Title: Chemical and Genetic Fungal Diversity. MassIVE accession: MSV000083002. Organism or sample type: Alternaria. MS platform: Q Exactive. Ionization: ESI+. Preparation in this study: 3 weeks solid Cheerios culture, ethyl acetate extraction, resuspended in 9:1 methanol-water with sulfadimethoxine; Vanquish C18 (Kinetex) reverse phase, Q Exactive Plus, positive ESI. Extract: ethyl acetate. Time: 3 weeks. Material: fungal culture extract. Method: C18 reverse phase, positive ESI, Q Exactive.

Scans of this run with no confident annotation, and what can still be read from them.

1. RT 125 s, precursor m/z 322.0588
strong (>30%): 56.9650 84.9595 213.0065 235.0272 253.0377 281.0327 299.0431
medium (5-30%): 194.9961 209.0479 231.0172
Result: Likely calcium adduct ion: CaC13H16NO6+.

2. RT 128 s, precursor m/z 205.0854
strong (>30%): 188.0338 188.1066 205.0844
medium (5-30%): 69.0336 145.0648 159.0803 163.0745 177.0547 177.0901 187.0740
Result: The ion is C12H13O3+. A better scan would help confirm this.

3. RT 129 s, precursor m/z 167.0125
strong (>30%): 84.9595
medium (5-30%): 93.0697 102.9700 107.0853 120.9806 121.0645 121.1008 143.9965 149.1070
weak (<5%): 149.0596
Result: Likely calcium adduct ion: CaC5H7N2O2+. A better scan would help confirm this.
